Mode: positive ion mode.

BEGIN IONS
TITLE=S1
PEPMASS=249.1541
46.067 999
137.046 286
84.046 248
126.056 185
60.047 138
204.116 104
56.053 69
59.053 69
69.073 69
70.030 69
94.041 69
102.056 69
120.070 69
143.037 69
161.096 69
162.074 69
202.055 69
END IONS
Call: Fragments with one fitting formula: 46.067 C2H8N+. No confident formula. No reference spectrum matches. Observed at 108 s.

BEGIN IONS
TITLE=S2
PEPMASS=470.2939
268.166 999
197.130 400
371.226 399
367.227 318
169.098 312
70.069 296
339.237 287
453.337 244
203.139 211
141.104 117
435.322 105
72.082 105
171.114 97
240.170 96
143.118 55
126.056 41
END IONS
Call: Ion formula probably C22H40N5O6+. (p = 0.51). Observed at 108 s.
Peaks: 72.082 = C4H10N+ | 126.056 = C6H8NO2+ | 141.104 = C7H13N2O+ | 169.098 = C8H13N2O2+ | 171.114 = C8H15N2O2+ | 197.130 = C10H17N2O2+ | 240.170 = C7H22N5O4+ | 367.227 = C19H31N2O5+ loss of C3H9N3O

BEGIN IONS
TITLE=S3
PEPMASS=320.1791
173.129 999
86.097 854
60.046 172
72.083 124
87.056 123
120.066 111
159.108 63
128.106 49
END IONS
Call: Likely formula C13H25N3O6 ([M+H]+, ion C13H26N3O6+). Likely class: Polypeptides. (p = 0.96). Observed at 114 s.
Peaks: 60.046 = C2H6NO+ | 72.083 = C4H10N+ | 86.097 = C5H12N+ | 87.056 = C3H7N2O+ | 120.066 = C4H10NO3+ | 173.129 = C8H17N2O2+ loss of C5H9NO4
Ranked candidates for C13H25N3O6 [M+H]+: Ser-Ile-Thr, CCC(C)C(NC(=O)C(N)CO)C(=O)NC(C(=O)O)C(C)O, p=0.30 | Ser-Leu-Thr, CC(C)CC(NC(=O)C(N)CO)C(=O)NC(C(=O)O)C(C)O, p=0.07 | none of these, p=0.63

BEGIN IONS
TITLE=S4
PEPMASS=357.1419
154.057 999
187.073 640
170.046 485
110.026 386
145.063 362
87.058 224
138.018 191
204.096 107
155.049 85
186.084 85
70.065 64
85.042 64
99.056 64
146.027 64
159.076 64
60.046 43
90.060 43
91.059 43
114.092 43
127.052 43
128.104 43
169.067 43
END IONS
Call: Fragments with one fitting formula: 85.042 C3H5N2O+, 70.065 C4H8N+. No confident formula. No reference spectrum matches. Observed at 113 s.

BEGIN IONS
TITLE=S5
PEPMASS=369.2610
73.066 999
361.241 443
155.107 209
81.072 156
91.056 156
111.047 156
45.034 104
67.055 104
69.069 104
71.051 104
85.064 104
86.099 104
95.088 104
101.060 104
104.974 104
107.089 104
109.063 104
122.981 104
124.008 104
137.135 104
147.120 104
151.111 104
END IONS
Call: Fragments with one fitting formula: 137.135 C10H17+, 86.099 C5H12N+, 81.072 C6H9+, 71.051 C4H7O+, 69.069 C5H9+, 67.055 C5H7+, 45.034 C2H5O+. No confident formula. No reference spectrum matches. Observed at 107 s.

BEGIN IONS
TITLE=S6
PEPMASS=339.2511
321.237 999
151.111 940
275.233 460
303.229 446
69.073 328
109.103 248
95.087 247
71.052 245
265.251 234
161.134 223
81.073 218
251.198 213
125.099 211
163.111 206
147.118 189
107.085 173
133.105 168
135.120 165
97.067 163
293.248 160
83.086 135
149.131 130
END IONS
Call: Composition C20H35O4+; not identified further. This scan alone may not settle the call. Observed at 106 s.

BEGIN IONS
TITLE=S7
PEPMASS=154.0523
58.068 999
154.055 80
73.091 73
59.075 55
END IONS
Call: Ion formula probably C4H12NO3S+. The call may need more than this one scan. Much of the strong signal is not assigned to this ion. Observed at 113 s.

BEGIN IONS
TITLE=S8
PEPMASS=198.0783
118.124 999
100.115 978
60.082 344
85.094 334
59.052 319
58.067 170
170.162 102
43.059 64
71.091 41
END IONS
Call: Losses from the precursor: SO3 to 118.124. Fragments with one fitting formula: 60.082 C3H10N+, 58.067 C3H8N+. No confident formula. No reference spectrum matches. Observed at 110 s.

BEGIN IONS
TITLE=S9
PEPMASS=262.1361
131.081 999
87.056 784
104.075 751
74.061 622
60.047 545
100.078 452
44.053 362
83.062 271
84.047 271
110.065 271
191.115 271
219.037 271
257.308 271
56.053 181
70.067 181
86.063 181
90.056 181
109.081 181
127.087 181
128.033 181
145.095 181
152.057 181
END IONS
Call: Fragments with one fitting formula: 90.056 C3H8NO2+, 87.056 C3H7N2O+, 83.062 C4H7N2+, 74.061 C3H8NO+, 70.067 C4H8N+. Possible markers: 70.067 (proline immonium). No confident formula. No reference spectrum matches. Observed at 114 s.

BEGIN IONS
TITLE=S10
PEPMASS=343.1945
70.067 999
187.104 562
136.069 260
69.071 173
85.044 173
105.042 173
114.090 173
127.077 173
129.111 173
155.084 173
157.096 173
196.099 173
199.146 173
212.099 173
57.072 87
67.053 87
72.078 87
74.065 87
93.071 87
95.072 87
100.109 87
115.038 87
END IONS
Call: Fragments with one fitting formula: 93.071 C7H9+, 70.067 C4H8N+, 69.071 C5H9+. Possible markers: 70.067 (proline immonium). No confident formula. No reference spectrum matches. Observed at 104 s.

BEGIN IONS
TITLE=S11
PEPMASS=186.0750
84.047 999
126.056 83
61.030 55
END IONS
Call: Ion formula probably C8H12NO4+. The call may need more than this one scan. Much of the strong signal is not assigned to this ion. Observed at 108 s.

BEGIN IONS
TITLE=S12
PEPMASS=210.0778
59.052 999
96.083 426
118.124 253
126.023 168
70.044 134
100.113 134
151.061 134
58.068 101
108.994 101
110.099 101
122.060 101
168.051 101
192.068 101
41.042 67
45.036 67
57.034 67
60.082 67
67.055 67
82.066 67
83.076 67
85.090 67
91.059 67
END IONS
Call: Losses from the precursor: H2O to 192.068. Fragments with one fitting formula: 110.099 C7H12N+, 96.083 C6H10N+, 67.055 C5H7+, 57.034 C3H5O+. No confident formula. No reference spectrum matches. Observed at 110 s.

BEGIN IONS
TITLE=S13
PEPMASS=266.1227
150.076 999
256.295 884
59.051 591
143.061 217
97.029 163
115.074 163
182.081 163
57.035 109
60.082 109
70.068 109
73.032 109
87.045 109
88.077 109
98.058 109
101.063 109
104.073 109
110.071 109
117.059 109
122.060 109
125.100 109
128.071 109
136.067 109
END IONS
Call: Ion formula probably C11H16N5O3+. The call may need more than this one scan. (p = 0.58). Observed at 107 s.
Peaks: 57.035 = C3H5O+ | 59.051 = C3H7O+ | 60.082 = C3H10N+ | 87.045 = C4H7O2+ loss of C7H9N5O | 88.077 = C4H10NO+ loss of C7H6N4O2 | 97.029 = C5H5O2+ loss of C6H11N5O | 110.071 = C5H8N3+ loss of C6H8N2O3 | 122.060 = C7H8NO+ loss of C4H8N4O2 | 128.071 = C6H10NO2+ loss of C5H6N4O | 143.061 = C9H7N2+ loss of C2H9N3O3
Ranked candidates for C11H15N5O3 [M+H]+: N6-Methyl-deoxyadenosine, CNc1ncnc2c1ncn2C1CC(O)C(CO)O1, p=0.12 | none of these, p=0.88

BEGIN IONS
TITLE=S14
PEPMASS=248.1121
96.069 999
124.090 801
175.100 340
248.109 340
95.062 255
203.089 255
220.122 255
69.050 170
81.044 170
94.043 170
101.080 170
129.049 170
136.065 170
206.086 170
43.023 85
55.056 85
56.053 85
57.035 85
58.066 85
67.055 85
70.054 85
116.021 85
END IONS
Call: Fragments with one fitting formula: 95.062 C5H7N2+, 67.055 C5H7+, 58.066 C3H8N+, 57.035 C3H5O+, 55.056 C4H7+. No confident formula. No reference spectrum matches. Observed at 111 s.

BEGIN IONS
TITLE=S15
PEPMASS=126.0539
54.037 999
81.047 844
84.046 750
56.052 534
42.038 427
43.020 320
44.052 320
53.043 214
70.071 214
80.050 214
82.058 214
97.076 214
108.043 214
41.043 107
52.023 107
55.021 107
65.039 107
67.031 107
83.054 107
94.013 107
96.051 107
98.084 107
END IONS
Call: Ion formula probably C6H8NO2+. The call may need more than this one scan. Much of the strong signal is not assigned to this ion. Observed at 108 s.

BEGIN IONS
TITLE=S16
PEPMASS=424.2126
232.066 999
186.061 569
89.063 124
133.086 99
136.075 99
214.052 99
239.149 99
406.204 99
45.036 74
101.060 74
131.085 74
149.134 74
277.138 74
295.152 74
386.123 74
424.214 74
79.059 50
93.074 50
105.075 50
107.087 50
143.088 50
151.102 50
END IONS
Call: Ranked ion formulas (unconfirmed): C22H34NO5S+, score 0.58. The first would be C22H33NO5S as [M+H]+. If C22H34NO5S+: assigned ions: 406.204 C22H32NO4S+, 295.152 C20H23S+, 239.149 C14H23OS+, 232.066 C9H14NO4S+, 214.052 C12H8NO3+, 186.061 C8H12NO2S+, 149.134 C11H17+, 143.088 C11H11+, 136.075 C8H10NO+, 107.087 C8H11+, 105.075 C5H13S+, 101.060 C5H9O2+. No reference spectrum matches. Observed at 109 s.

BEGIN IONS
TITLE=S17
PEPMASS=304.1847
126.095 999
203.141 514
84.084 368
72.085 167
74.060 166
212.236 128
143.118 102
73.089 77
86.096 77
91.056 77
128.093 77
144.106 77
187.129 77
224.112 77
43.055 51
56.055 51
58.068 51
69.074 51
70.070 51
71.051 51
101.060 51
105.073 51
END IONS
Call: Ion formula probably C13H26N3O5+. Much of the strong signal is not assigned to this ion. Observed at 110 s.

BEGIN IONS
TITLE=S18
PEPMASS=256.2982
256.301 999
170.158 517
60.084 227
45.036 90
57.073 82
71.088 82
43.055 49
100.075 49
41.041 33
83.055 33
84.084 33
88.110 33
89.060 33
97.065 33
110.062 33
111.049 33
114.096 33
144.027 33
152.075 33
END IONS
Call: Ion formula probably C17H38N+. This scan alone may not settle the call. Observed at 107 s.

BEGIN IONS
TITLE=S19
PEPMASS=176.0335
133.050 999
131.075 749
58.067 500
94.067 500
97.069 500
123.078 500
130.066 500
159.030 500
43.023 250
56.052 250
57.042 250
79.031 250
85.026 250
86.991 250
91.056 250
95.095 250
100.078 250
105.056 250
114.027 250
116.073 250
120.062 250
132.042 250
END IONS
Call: No confident formula. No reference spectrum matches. Observed at 113 s.

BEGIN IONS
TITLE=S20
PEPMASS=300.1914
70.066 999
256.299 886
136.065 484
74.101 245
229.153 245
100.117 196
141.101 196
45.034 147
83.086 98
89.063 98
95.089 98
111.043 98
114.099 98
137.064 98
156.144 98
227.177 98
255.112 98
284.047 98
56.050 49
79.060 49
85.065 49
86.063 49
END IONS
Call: Ion formula probably C14H26N3O4+. This scan alone may not settle the call. Observed at 110 s.

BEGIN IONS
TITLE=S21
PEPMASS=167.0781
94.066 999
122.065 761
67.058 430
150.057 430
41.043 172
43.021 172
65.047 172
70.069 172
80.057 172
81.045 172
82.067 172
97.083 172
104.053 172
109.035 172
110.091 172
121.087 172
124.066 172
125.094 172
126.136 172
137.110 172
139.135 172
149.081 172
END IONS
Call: Fragments with one fitting formula: 121.087 C5H13O3+. No confident formula. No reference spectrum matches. Observed at 109 s.

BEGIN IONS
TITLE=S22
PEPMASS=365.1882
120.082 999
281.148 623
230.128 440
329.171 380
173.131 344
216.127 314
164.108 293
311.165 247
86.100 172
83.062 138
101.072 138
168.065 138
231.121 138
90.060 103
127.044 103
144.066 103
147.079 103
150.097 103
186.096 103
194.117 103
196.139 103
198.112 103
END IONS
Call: Ion formula probably C15H29N2O8+. The call may need more than this one scan. (p = 0.54). Observed at 110 s.
Peaks: 83.062 = C4H7N2+ | 101.072 = C4H9N2O+ | 120.082 = C8H10N+ | 144.066 = C6H10NO3+ | 147.079 = C5H11N2O3+ | 164.108 = C10H14NO+ | 168.065 = C8H10NO3+ loss of C7H19NO5 | 173.131 = C8H17N2O2+ loss of C7H12O6 | 311.165 = C15H23N2O5+ loss of 3 H2O | 329.171 = C15H25N2O6+ loss of 2 H2O

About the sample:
Species: Haliotis discus hannai
Instrument: ABI Sciex 5600 TripleTOF
Method: positive ion mode, HILIC
Treatment: 31 °C acute heat for 3 hours
Material: hepatopancreas
Acclimation: 30 °C for 62 days
Sample: chromatography: HILIC; Acquity UPLC BEH Amide (100 x 2.1mm, 1.7µm); heat exposure: group H exposure to 31°C for 3hours
Data set: Metabolomics Adaptation of Juvenile Pacific Abalone Haliotis discus hannai to Heat Stress
Accession: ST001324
